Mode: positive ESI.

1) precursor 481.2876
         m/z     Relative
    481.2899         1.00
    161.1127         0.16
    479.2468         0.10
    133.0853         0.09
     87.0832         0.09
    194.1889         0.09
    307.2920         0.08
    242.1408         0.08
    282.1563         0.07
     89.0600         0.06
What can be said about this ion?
Composition C28H42NaO5+; not identified further. Another ion of the same compound would help confirm this. RT = 5.5 min

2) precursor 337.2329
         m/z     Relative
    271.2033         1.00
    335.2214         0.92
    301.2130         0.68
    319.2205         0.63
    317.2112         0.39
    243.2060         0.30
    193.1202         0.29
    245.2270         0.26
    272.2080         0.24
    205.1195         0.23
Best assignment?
Composition C20H33O4+; not identified further. This scan alone may not settle the call. RT = 5.4 min

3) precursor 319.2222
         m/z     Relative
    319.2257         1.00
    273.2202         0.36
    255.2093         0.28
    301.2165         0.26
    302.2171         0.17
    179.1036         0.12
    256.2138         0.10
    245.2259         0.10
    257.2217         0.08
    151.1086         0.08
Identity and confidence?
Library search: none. No confident formula. RT = 5.5 min

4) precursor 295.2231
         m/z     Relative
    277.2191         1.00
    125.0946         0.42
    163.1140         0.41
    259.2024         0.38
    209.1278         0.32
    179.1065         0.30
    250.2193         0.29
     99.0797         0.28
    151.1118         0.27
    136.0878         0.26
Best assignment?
Ion formula probably C18H31O3+. This scan alone may not settle the call. RT = 5.3 min

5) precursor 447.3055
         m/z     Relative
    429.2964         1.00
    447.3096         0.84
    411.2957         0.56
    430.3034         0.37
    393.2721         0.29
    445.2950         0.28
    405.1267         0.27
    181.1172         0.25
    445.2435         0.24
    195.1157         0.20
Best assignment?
Ion formula probably C27H43O5+. This scan alone may not settle the call. Much of the strong signal is not assigned to this ion. RT = 5.5 min

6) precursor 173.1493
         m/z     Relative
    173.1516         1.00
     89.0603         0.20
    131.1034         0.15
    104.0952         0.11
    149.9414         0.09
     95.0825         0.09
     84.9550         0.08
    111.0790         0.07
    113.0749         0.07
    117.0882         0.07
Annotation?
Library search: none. No confident formula. Precursor loses C3H6 to 131.1034. RT = 5.5 min

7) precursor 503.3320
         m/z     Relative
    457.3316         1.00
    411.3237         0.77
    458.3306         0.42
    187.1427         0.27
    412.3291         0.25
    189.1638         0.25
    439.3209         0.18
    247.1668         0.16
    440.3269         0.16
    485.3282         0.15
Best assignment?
Likely formula C30H46O6 ([M+H]+, ion C30H47O6+). RT = 5.5 min.
Fragment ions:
189.1638: C14H21+
247.1668: C16H23O2+
411.3237: C28H43O2+ loss of C2H4O4
439.3209: C29H43O3+ loss of CH2O2 + H2O
457.3316: C29H45O4+ loss of CH2O2
485.3282: C30H45O5+ loss of H2O
Possible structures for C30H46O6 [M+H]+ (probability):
CC1(C)CCC2(C(=O)O)CCC3(C)C(=CCC4C(C)(CC(=O)O)C(C(C)(C)C(=O)O)CCC43C)C2C1, p=0.14
Medicagenic acid, CC1(C)CCC2(C(=O)O)CCC3(C)C(=CCC4C5(C)CC(O)C(O)C(C)(C(=O)O)C5CCC43C)C2C1, p=0.08
C=C(C)C1CCC2(C(=O)O)CCC3(C)C(CCC4C(C)(CC(=O)O)C(C(C)(C)C(=O)O)CCC43C)C12, p=0.04
not listed, p=0.74

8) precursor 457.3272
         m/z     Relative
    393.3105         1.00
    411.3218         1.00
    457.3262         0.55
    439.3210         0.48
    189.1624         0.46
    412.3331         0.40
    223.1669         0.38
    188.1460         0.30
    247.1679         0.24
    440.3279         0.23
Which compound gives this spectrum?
Composition C29H45O4+; not identified further. This scan alone may not settle the call. RT = 5.5 min.
Fragment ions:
189.1624: C14H21+
223.1669: C14H23O2+
247.1679: C16H23O2+
393.3105: C28H41O+ loss of CH2O2 + H2O
411.3218: C28H43O2+ loss of CH2O2
439.3210: C29H43O3+ loss of H2O
457.3262: C29H45O4+ (precursor)

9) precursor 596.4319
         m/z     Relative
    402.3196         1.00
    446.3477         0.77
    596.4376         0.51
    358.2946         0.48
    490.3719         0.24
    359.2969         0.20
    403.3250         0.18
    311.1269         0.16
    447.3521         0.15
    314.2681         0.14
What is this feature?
Likely formula C30H61NO10 ([M+H]+, ion C30H62NO10+). RT = 5.4 min.
Fragment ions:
314.2681: C18H36NO3+
358.2946: C20H40NO4+
402.3196: C22H44NO5+
446.3477: C24H48NO6+
490.3719: C26H52NO7+
596.4376: C30H62NO10+ (precursor)
Possible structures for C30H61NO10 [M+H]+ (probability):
CCCCCCCCCCCC(=O)N(CCOCCOCCOCCO)CCOCCOCCOCCOCCO (in silico), p=0.16
CCCCCCCCCCCC(=O)NCCOCCOCCOCCOCCOCCOCCOCCOCCO, p=0.06
not listed, p=0.78

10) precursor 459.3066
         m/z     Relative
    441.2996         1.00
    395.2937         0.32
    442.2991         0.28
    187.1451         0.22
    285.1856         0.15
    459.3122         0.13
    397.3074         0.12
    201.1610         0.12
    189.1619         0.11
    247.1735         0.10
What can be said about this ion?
Ion formula probably C28H43O5+. This scan alone may not settle the call. RT = 5.5 min.
Fragment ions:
189.1619: C14H21+
285.1856: C19H25O2+
395.2937: C27H39O2+ loss of CH2O2 + H2O
397.3074: C27H41O2+ loss of CH2O3
441.2996: C28H41O4+ loss of H2O
459.3122: C28H43O5+ (precursor)

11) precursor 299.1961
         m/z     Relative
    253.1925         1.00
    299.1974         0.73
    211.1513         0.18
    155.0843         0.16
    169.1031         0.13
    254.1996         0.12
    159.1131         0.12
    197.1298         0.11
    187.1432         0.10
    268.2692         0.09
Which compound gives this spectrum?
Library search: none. Ranked ion formulas (unconfirmed): C15H27N2O4+, score 0.72. The first would be C15H26N2O4 as [M+H]+. Assuming C15H27N2O4+: main product ions: 253.1925 C14H25N2O2+, 197.1298 C10H17N2O2+, 187.1432 C9H19N2O2+, 159.1131 C7H15N2O2+, 155.0843 C12H11+. Precursor loses CH2O2 to 253.1925. RT = 5.3 min

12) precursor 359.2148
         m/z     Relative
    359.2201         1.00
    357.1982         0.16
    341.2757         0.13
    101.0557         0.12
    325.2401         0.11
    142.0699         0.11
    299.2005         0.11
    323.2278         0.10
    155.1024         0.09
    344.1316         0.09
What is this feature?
Ion formula probably C20H32NaO4+. This scan alone may not settle the call. RT = 5.5 min

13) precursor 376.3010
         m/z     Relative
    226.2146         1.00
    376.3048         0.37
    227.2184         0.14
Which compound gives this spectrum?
Ion formula probably C20H42NO5+. RT = 5.4 min.
Fragment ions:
226.2146: C14H28NO+
376.3048: C20H42NO5+ (precursor)
Possible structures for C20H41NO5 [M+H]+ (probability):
CCCCCCCCCCCC(=O)NCCOCCOCCOCCO, p=0.13
not listed, p=0.87

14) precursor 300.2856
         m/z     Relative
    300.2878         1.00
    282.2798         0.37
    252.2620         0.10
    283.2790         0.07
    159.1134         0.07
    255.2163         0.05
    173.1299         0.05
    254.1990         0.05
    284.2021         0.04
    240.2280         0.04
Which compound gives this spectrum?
Composition C18H38NO2+; not identified further. This scan alone may not settle the call. RT = 5.5 min

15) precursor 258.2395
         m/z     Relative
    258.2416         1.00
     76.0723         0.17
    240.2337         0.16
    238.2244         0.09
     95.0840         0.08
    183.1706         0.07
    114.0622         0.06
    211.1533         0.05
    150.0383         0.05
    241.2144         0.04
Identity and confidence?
Composition C15H32NO2+; not identified further. This scan alone may not settle the call. RT = 5.5 min

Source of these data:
Source: Homo sapiens
Mass spectrometer: maXis
Preparation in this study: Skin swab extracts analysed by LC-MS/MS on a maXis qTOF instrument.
Material: skin swab extract
Data set: skin swabs
